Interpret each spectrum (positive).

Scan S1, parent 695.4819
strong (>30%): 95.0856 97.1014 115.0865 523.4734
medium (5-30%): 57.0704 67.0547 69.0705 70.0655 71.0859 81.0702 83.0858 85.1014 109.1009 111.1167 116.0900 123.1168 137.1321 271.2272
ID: Small ions: 137.1321 C10H17+, 115.0865 C5H11N2O+, 111.1167 C8H15+, 109.1009 C8H13+, 97.1014 C7H13+, 95.0856 C7H11+, 85.1014 C6H13+, 83.0858 C6H11+, 81.0702 C6H9+, 71.0859 C5H11+, 70.0655 C4H8N+. Ranked ion formulas (unconfirmed): C38H67N2O9+, score 0.10. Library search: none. Elutes at 1610 s.

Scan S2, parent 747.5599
strong (>30%): 58.0656 [C3H8N+] 69.0702 [C5H9+] 81.0701 [C6H9+] 83.0858 [C6H11+] 85.0762 [C4H9N2+] 95.0855 [C7H11+] 184.0726 [C5H15NO4P+] 575.5001 592.5262
medium (5-30%): 67.0547 [C5H7+] 97.1011 [C7H13+] 109.1011 [C8H13+] 121.1009 [C9H13+] 123.1163 135.1162 [C10H15+] 185.0761 590.5167 591.5223 [C33H72N2O4P+ (C7H8O4 lost)]
ID: C40H80N2O8P+; most likely C40H76NO8P as [M+NH4]+. No structure assigned. Estimated probability 0.75. Elutes at 1601 s.

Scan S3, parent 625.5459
strong (>30%): 106.0497 [C3H8NO3+] 145.0601 [C5H9N2O3+] 223.2046 [C15H27O+] 252.2310 [C16H30NO+] 280.2257 367.2573
medium (5-30%): 60.0449 [C2H6NO+] 83.0858 [C6H11+] 84.0809 [C5H10N+] 95.0856 [C7H11+] 109.1010 [C8H13+] 129.1017 [C6H13N2O+] 135.1163 [C10H15+] 149.1320 [C11H17+] 205.1941 [C15H25+] 270.2416 [C16H32NO2+] 298.2361 385.2685 [C20H37N2O5+]
ID: C37H73N2O5+; most likely C37H72N2O5 as [M+H]+. No structure assigned. A better scan would help confirm this. Estimated probability 0.72. Elutes at 1563 s.
Chance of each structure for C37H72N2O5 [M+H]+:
  Ornithine-containing lipid, CC(C)CCCCCCCCCCCC(=O)OC(CCCCCCCCCCCC(C)C)CC(=O)NC(CCCN)C(=O)O: 11%
  CCCCCCCCCCCCCCC(CC(=O)NC(CCCN)C(=O)O)OC(=O)CCCCCCCCCCCC(C)C (in silico): 4%
  other: 85%

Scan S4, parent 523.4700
strong (>30%): 57.0704 [C4H9+] 69.0702 [C5H9+] 71.0859 [C5H11+] 81.0701 [C6H9+] 83.0857 [C6H11+] 85.1013 [C6H13+] 95.0856 [C7H11+] 97.1011 [C7H13+] 109.1010 [C8H13+] 123.1164 523.4710 [C33H63O4+ (precursor)]
medium (5-30%): 55.0548 [C4H7+] 67.0546 [C5H7+] 111.1166 [C8H15+] 137.1318 [C10H17+] 151.1473 [C11H19+]
weak (<5%): 125.1323 [C9H17+] 179.1785
ID: Best ion formula, uncertain: C33H63O4+. Estimated probability 0.66. Elutes at 1617 s.

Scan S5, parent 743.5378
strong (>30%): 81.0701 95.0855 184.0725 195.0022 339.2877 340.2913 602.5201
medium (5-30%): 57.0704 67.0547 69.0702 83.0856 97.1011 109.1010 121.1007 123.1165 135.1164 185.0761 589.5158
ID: Ion formula C41H77NO8P+; adduct and structure open. What was isolated is the M+1 isotope of that ion. Estimated probability 0.97. Elutes at 1606 s.

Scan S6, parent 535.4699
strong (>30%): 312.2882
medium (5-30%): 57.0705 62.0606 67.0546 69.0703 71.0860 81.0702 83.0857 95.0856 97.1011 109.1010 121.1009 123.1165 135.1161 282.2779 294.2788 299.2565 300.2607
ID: Ion formula C34H63O4+; adduct and structure open. A better scan would help confirm this. Much of the strong signal is not assigned to this ion. Elutes at 1564 s.

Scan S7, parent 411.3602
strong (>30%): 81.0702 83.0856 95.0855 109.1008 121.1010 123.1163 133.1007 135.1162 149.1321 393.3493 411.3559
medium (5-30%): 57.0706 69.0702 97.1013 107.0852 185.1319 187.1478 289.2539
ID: Small ions: 149.1321 C11H17+, 135.1162 C10H15+, 133.1007 C10H13+, 121.1010 C9H13+, 109.1008 C8H13+, 107.0852 C8H11+, 97.1013 C7H13+, 95.0855 C7H11+, 83.0856 C6H11+, 81.0702 C6H9+, 69.0702 C5H9+. No formula scored well. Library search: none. Elutes at 1562 s.

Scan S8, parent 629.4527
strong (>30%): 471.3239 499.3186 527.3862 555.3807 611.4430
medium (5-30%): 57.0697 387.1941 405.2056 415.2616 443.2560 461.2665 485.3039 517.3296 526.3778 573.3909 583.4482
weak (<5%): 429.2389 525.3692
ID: Small ions: 57.0697 C4H9+. Ranked ion formulas (unconfirmed): C34H65N2O6S+, score 0.13. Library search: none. Elutes at 1593 s.

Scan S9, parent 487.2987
strong (>30%): 145.0601 [C5H9N2O3+] 223.2046 [C15H27O+] 252.2310 [C16H30NO+] 280.2256 367.2570
medium (5-30%): 95.0855 [C7H11+] 106.0498 [C3H8NO3+] 109.1010 [C8H13+] 123.1164 135.1164 [C10H15+] 149.1317 [C11H17+] 205.1942 [C15H25+] 385.2682 [C20H37N2O5+ (C4H6O3 lost)] 469.2887 [C24H41N2O7+ (H2O lost)]
weak (<5%): 81.0699 [C6H9+] 83.0857 [C6H11+] 97.1011 [C7H13+] 165.1630 [C12H21+]
ID: C24H43N2O8+; most likely C24H42N2O8 as [M+H]+. No structure assigned. Estimated probability 0.82. Elutes at 1566 s.

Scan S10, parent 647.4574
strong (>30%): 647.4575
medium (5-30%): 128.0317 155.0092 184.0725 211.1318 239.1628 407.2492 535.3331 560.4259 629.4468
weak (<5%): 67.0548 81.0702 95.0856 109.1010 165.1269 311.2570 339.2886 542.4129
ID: Ion formula C35H64N2NaO7+; adduct and structure open. Elutes at 1584 s.

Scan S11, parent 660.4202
strong (>30%): 81.0701 [C6H9+] 95.0856 [C7H11+] 184.0725 [C5H15NO4P+] 257.1734 519.3965 [C32H56O3P+ (C2H7NO6 lost)]
medium (5-30%): 67.0547 [C5H7+] 69.0703 [C5H9+] 79.0544 [C6H7+] 83.0857 [C6H11+] 85.0650 [C5H9O+] 97.0649 [C6H9O+] 109.1010 [C8H13+] 121.1011 [C9H13+] 135.1165 [C10H15+] 145.1006 [C11H13+] 156.0317 163.1112 [C11H15O+] 339.2881 [C21H39O3+]
ID: Best ion formula, uncertain: C34H63NO9P+. Estimated probability 0.67. Elutes at 1592 s.

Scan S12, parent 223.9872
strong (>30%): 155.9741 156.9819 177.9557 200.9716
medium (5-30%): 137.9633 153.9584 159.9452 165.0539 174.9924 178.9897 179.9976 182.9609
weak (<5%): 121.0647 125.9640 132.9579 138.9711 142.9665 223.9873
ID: Likely inorganic or metal-containing ion. Estimated probability 0.80. Elutes at 1620 s.

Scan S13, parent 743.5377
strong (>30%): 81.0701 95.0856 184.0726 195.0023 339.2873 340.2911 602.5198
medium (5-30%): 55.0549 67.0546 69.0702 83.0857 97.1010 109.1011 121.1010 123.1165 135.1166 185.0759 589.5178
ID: Best ion formula, uncertain: C41H77NO8P+. What was isolated is the M+1 isotope of that ion. Estimated probability 0.80. Elutes at 1568 s.

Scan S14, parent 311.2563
strong (>30%): 69.0703 [C5H9+] 81.0702 [C6H9+] 83.0857 [C6H11+] 95.0855 [C7H11+] 97.1013 [C7H13+] 121.1009 [C9H13+ (C10H22O3 lost)] 135.1161 [C10H15+ (C9H20O3 lost)] 311.2572 [C19H35O3+ (precursor)]
medium (5-30%): 55.0548 [C4H7+] 57.0341 [C3H5O+] 57.0705 [C4H9+] 67.0546 [C5H7+] 71.0858 [C5H11+] 93.0698 [C7H9+] 109.1010 [C8H13+] 123.1164 149.1320 [C11H17+ (C8H18O3 lost)] 246.9509
ID: A weak lead: MG 16:1, C19H36O4, [M+H-H2O]+. Estimated probability 0.53. Elutes at 1605 s.

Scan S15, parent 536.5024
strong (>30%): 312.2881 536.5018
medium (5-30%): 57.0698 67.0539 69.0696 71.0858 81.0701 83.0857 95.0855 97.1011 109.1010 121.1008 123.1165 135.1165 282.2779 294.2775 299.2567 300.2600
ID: Ion formula C34H66NO3+; adduct and structure open. A better scan would help confirm this. Elutes at 1592 s.

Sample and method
Source: Maribacter aestuarii
MS platform: Q Exactive Plus
Preparation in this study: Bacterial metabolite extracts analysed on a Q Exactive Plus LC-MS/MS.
Material: bacterial metabolite extract
Setting: Wadden Sea isolate
Project: microbeMASST submission MPI Bremen
Keywords: Bacteria, Metabolite extract
